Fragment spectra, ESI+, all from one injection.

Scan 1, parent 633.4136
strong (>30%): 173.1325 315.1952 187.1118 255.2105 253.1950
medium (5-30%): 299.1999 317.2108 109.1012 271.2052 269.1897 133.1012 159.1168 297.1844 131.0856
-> Ion C40H57O6+, likely [M+H]+ of C40H56O6; structure open. tR 5.6 min.
Peak assignments: 317.2108 C20H29O3+; 315.1952 C20H27O3+; 299.1999 C20H27O2+; 297.1844 C20H25O2+; 271.2052 C19H27O+; 269.1897 C19H25O+; 255.2105 C19H27+; 253.1950 C19H25+; 187.1118 C13H15O+; 173.1325 C13H17+; 131.0856 C10H11+; 109.1012 C8H13+

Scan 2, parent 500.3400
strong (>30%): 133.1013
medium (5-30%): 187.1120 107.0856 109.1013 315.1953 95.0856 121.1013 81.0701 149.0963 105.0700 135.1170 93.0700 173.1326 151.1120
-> By mass alone: 173.1326 C13H17+, 151.1120 C10H15O+, 149.0963 C10H13O+, 109.1013 C8H13+, 107.0856 C8H11+, 105.0700 C8H9+, 95.0856 C7H11+, 93.0700 C7H9+, 81.0701 C6H9+. No confident formula. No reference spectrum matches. tR 4.6 min.

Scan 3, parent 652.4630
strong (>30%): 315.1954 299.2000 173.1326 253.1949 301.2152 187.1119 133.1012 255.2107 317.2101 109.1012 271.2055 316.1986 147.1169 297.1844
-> By mass alone: 173.1326 C13H17+, 109.1012 C8H13+. No confident formula. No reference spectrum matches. tR 5.3 min.

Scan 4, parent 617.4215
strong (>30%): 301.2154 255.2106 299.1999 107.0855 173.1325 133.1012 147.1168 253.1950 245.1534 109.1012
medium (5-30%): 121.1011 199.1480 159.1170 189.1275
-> By mass alone: 173.1325 C13H17+, 109.1012 C8H13+, 107.0855 C8H11+. Ranked ion formulas (unconfirmed): C40H57O5+ 0.22. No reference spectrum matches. tR 5.1 min.

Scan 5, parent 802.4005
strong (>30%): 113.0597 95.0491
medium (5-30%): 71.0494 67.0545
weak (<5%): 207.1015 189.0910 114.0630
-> By mass alone: 71.0494 C4H7O+, 67.0545 C5H7+. No confident formula. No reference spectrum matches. tR 5.2 min.

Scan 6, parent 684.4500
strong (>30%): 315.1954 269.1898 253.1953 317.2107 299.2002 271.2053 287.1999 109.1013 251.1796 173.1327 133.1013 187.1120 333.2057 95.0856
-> By mass alone: 173.1327 C13H17+, 109.1013 C8H13+, 95.0856 C7H11+. Ranked ion formulas (unconfirmed): C33H66NO13+ 0.10. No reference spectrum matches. tR 4.7 min.

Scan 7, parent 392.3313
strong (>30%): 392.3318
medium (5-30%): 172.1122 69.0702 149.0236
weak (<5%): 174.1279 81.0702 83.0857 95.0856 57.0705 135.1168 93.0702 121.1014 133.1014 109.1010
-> By mass alone: 174.1279 C12H16N+, 172.1122 C12H14N+, 109.1010 C8H13+, 95.0856 C7H11+, 93.0702 C7H9+, 83.0857 C6H11+, 81.0702 C6H9+, 69.0702 C5H9+, 57.0705 C4H9+. No confident formula. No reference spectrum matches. tR 5.8 min.

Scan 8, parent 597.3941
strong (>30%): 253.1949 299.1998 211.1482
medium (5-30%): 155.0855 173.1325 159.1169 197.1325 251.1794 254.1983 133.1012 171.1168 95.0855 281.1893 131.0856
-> Composition C40H53O4+; not identified further. Class: Prenol lipids. A better scan would help confirm this. tR 5.0 min.
Peak assignments: 299.1998 C20H27O2+; 281.1893 C20H25O+; 253.1949 C19H25+; 251.1794 C19H23+; 211.1482 C16H19+; 197.1325 C15H17+; 173.1325 C13H17+; 171.1168 C13H15+; 155.0855 C12H11+; 131.0856 C10H11+; 95.0855 C7H11+

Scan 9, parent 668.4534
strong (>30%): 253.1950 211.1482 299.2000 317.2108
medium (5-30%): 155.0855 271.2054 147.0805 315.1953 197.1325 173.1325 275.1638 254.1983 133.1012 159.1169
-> Tentative composition C40H62NO7+. tR 5.2 min.
Peak assignments: 317.2108 C20H29O3+; 315.1953 C20H27O3+; 299.2000 C20H27O2+; 275.1638 C17H23O3+; 271.2054 C19H27O+; 253.1950 C19H25+; 211.1482 C16H19+; 197.1325 C15H17+; 173.1325 C13H17+; 155.0855 C12H11+; 147.0805 C10H11O+

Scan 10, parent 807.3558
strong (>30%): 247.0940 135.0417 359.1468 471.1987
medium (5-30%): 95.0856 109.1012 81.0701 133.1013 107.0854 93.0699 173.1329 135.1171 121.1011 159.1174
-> By mass alone: 173.1329 C13H17+, 109.1012 C8H13+, 107.0854 C8H11+, 95.0856 C7H11+, 93.0699 C7H9+, 81.0701 C6H9+. No confident formula. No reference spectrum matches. tR 5.2 min.

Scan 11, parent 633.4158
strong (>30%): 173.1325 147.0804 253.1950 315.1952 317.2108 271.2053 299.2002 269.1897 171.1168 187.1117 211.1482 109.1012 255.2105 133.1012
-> Tentative composition C40H57O6+. tR 5.2 min.
Peak assignments: 317.2108 C20H29O3+; 315.1952 C20H27O3+; 299.2002 C20H27O2+; 271.2053 C19H27O+; 269.1897 C19H25O+; 255.2105 C19H27+; 253.1950 C19H25+; 211.1482 C16H19+; 187.1117 C13H15O+; 173.1325 C13H17+; 171.1168 C13H15+; 147.0804 C10H11O+; 109.1012 C8H13+

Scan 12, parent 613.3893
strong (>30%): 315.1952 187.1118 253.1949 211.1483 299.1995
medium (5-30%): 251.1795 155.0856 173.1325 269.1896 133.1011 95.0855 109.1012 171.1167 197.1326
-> By mass alone: 173.1325 C13H17+, 171.1167 C13H15+, 155.0856 C12H11+, 109.1012 C8H13+, 95.0855 C7H11+. Ranked ion formulas (unconfirmed): C40H53O5+ 0.46; C28H57N2O12+ 0.10. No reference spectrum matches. tR 4.9 min.

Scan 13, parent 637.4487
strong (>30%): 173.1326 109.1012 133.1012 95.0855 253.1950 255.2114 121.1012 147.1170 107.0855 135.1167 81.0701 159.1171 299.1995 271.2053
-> By mass alone: 173.1326 C13H17+, 109.1012 C8H13+, 107.0855 C8H11+, 95.0855 C7H11+, 81.0701 C6H9+. Ranked ion formulas (unconfirmed): C40H61O6+ 0.10. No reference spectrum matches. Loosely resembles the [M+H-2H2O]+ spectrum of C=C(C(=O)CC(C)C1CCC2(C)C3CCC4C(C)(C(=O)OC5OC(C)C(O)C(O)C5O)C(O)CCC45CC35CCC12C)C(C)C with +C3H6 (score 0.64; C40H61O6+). tR 5.3 min.

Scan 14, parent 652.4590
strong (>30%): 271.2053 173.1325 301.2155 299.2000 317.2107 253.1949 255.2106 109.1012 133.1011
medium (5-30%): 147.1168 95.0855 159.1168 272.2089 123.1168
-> Ion C40H62NO6+, likely [M+NH4]+ of C40H58O6; structure open. tR 5.7 min.
Peak assignments: 317.2107 C20H29O3+; 301.2155 C20H29O2+; 299.2000 C20H27O2+; 271.2053 C19H27O+; 255.2106 C19H27+; 253.1949 C19H25+; 173.1325 C13H17+; 123.1168 C9H15+; 109.1012 C8H13+; 95.0855 C7H11+

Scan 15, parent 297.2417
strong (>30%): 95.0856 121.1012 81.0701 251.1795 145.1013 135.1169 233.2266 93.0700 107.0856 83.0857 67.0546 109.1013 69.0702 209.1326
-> Tentatively the lipid FA 18:1;O2 (C18H34O4, [M+H-H2O]+). tR 4.8 min.
Peak assignments: 233.2266 C17H29+ (CH2O2 + H2O lost); 109.1013 C8H13+ (C10H20O3 lost); 107.0856 C8H11+ (C10H22O3 lost); 95.0856 C7H11+; 93.0700 C7H9+; 83.0857 C6H11+; 81.0701 C6H9+; 69.0702 C5H9+; 67.0546 C5H7+

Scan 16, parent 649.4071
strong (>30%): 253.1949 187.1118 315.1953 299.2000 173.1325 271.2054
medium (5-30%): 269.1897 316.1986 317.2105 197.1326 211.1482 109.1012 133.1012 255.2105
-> By mass alone: 173.1325 C13H17+, 109.1012 C8H13+. Ranked ion formulas (unconfirmed): C40H57O7+ 0.29. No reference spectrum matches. tR 5.4 min.

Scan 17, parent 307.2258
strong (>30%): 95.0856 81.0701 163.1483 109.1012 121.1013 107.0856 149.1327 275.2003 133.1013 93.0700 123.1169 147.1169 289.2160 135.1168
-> Tentative composition C19H31O3+. A better scan would help confirm this. tR 4.7 min.
Peak assignments: 289.2160 C19H29O2+ (H2O lost); 275.2003 C18H27O2+ (CH4O lost); 163.1483 C12H19+ (C7H12O3 lost); 149.1327 C11H17+ (C8H14O3 lost); 123.1169 C9H15+ (C10H16O3 lost); 109.1012 C8H13+ (C11H18O3 lost); 107.0856 C8H11+; 95.0856 C7H11+; 93.0700 C7H9+; 81.0701 C6H9+

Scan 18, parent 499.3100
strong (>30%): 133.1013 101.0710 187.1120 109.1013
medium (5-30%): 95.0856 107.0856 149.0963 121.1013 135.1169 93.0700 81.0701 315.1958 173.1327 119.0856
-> By mass alone: 173.1327 C13H17+, 149.0963 C10H13O+, 119.0856 C9H11+, 109.1013 C8H13+, 107.0856 C8H11+, 101.0710 C4H9N2O+, 95.0856 C7H11+, 93.0700 C7H9+, 81.0701 C6H9+. Ranked ion formulas (unconfirmed): C28H43N4O2S+ 0.10. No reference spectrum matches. tR 4.5 min.

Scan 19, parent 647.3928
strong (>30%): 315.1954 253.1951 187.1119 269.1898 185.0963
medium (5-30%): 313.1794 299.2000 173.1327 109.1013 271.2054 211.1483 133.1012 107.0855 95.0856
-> Tentative composition C40H55O7+. This ion alone may not settle the call. tR 4.8 min.
Peak assignments: 315.1954 C20H27O3+; 313.1794 C20H25O3+; 299.2000 C20H27O2+; 271.2054 C19H27O+; 269.1898 C19H25O+; 253.1951 C19H25+; 211.1483 C16H19+; 187.1119 C13H15O+; 185.0963 C13H13O+; 173.1327 C13H17+; 109.1013 C8H13+; 107.0855 C8H11+; 95.0856 C7H11+

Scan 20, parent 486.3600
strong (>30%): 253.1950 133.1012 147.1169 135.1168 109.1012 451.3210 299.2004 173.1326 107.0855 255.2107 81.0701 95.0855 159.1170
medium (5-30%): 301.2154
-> Tentative composition C30H48NO4+. This ion alone may not settle the call. tR 5.3 min.
Peak assignments: 451.3210 C30H43O3+ (H2O + NH3 lost); 301.2154 C20H29O2+ (C10H19NO2 lost); 299.2004 C20H27O2+ (C10H21NO2 lost); 255.2107 C19H27+; 253.1950 C19H25+; 173.1326 C13H17+; 109.1012 C8H13+; 107.0855 C8H11+; 95.0855 C7H11+; 81.0701 C6H9+

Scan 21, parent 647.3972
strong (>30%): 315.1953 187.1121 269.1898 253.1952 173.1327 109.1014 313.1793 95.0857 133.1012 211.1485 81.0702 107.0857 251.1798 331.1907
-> By mass alone: 173.1327 C13H17+, 109.1014 C8H13+, 107.0857 C8H11+, 95.0857 C7H11+, 81.0702 C6H9+. Ranked ion formulas (unconfirmed): C33H59O12+ 0.20. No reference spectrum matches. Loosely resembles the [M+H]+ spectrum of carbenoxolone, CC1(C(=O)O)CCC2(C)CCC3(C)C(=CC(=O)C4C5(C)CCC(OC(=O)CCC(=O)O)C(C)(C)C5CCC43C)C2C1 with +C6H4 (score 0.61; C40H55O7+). tR 4.6 min.

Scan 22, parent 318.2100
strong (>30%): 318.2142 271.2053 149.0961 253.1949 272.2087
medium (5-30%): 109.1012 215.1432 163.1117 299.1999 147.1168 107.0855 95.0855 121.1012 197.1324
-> By mass alone: 109.1012 C8H13+, 107.0855 C8H11+, 95.0855 C7H11+. No confident formula. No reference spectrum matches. tR 5.3 min.

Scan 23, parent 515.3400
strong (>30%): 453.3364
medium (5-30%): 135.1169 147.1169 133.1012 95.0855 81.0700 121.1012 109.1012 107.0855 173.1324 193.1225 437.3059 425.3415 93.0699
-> By mass alone: 173.1324 C13H17+, 109.1012 C8H13+, 107.0855 C8H11+, 95.0855 C7H11+, 93.0699 C7H9+, 81.0700 C6H9+. No confident formula. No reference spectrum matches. tR 5.5 min.

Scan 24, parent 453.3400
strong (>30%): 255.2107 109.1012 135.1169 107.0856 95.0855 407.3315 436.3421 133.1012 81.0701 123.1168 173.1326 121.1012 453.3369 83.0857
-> By mass alone: 173.1326 C13H17+, 123.1168 C9H15+, 109.1012 C8H13+, 107.0856 C8H11+, 95.0855 C7H11+, 83.0857 C6H11+, 81.0701 C6H9+. No confident formula. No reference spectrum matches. tR 5.7 min.

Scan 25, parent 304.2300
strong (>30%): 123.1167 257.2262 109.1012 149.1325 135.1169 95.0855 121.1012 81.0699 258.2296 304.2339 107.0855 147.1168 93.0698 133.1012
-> By mass alone: 95.0855 C7H11+, 93.0698 C7H9+, 81.0699 C6H9+. No confident formula. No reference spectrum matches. tR 5.7 min.

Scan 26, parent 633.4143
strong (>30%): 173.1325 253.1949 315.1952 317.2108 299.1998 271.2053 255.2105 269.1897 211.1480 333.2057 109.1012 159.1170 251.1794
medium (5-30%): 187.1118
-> Tentative composition C40H57O6+. tR 5.4 min.
Peak assignments: 333.2057 C20H29O4+; 317.2108 C20H29O3+; 315.1952 C20H27O3+; 299.1998 C20H27O2+; 271.2053 C19H27O+; 269.1897 C19H25O+; 255.2105 C19H27+; 253.1949 C19H25+; 251.1794 C19H23+; 211.1480 C16H19+; 187.1118 C13H15O+; 173.1325 C13H17+; 109.1012 C8H13+

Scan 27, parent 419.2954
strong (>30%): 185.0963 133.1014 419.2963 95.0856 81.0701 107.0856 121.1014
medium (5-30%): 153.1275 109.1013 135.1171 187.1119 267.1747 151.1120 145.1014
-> By mass alone: 151.1120 C10H15O+, 109.1013 C8H13+, 107.0856 C8H11+, 95.0856 C7H11+, 81.0701 C6H9+. Ranked ion formulas (unconfirmed): C29H39O2+ 0.49. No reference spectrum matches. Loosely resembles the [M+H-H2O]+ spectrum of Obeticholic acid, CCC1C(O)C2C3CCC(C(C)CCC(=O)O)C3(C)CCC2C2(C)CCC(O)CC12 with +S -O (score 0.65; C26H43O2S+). tR 4.6 min.

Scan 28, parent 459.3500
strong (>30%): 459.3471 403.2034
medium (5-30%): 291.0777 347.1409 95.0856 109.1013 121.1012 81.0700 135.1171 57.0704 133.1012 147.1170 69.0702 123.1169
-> By mass alone: 123.1169 C9H15+, 109.1013 C8H13+, 95.0856 C7H11+, 81.0700 C6H9+, 69.0702 C5H9+, 57.0704 C4H9+. No confident formula. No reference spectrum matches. tR 5.7 min.

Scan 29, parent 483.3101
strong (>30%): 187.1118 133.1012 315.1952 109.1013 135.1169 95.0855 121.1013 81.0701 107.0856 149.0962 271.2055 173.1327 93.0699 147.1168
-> Tentative composition C30H43O5+. The call may need more than this one scan. tR 4.9 min.
Peak assignments: 315.1952 C20H27O3+ (C10H16O2 lost); 271.2055 C19H27O+; 187.1118 C13H15O+; 173.1327 C13H17+; 149.0962 C10H13O+; 109.1013 C8H13+; 107.0856 C8H11+; 95.0855 C7H11+; 93.0699 C7H9+; 81.0701 C6H9+

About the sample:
Source given for the study: environmental samples
Mass spectrometer: Q Exactive
Study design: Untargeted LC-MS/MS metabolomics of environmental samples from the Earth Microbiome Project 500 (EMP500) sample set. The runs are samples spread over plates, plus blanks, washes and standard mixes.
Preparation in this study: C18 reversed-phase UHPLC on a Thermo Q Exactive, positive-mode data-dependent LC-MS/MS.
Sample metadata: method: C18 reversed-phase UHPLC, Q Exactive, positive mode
Project: EMP 500 Metabolomics
